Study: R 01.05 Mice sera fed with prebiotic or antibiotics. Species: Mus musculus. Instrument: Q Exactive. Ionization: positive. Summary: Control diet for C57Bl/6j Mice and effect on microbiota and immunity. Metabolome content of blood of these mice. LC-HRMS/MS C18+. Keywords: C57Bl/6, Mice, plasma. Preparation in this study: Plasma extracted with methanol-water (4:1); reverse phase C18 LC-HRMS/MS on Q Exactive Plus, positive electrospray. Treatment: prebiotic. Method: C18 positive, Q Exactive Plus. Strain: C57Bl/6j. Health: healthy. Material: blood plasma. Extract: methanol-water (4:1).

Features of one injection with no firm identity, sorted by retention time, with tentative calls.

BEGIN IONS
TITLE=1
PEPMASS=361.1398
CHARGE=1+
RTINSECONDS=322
178.086 4 C10H12NO2+
179.851 2
185.108 6 C12H13N2+
199.086 5
199.123 9
200.095 16 C12H12N2O+•
212.095 3
213.102 11
226.883 2
227.118 17 C14H15N2O+
228.089 4
241.097 6 C14H13N2O2+
255.113 26 C12H17NO5+•
271.108 5 C15H15N2O3+
273.124 53 C15H17N2O3+
283.107 15 C13H17NO6+•
301.118 23 C16H17N2O4+
333.144 11
342.355 2
343.131 6 C18H19N2O5+
361.139 100 precursor
END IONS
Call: Ion C18H21N2O6+, likely [M+H]+ of C18H20N2O6; structure open. (p = 0.85)

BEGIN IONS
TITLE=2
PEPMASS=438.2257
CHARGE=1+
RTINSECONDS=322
60.082 32 C3H10N+
67.055 4 C5H7+
71.074 7
86.097 64 C5H12N+
104.108 100 C5H14NO+
125.000 22 C2H6O4P+
184.074 75 C5H15NO4P+
438.225 87 precursor
END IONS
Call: Ion C19H37NO8P+, likely [M+H]+ of C19H36NO8P; structure open. Class: Glycerophospholipids. (p = 0.83)

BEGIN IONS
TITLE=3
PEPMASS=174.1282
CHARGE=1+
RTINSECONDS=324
70.886 2
71.086 14 C5H11+
76.040 12
86.097 10 C5H12N+
99.081 4
106.066 3 C7H8N+
118.065 14 C8H8N+
131.073 2
132.081 24 C9H10N+
144.081 4 C10H10N+
145.088 5
156.066 3
158.096 3
159.104 6 C11H13N+•
174.128 100 precursor
END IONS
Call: Ion C12H16N+, likely [M+H]+ of C12H15N; structure open. A better scan would help confirm this. (p = 0.76).
Candidates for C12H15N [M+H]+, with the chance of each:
2,2,4-Trimethyl-1,2-dihydroquinoline, CC1=CC(C)(C)Nc2ccccc21, p=0.11
2,7b-dimethyl-1,1a,2,3-tetrahydrocyclopropa[c]quinoline, CC1Nc2ccccc2C2(C)CC12, p=0.05
something else, p=0.84
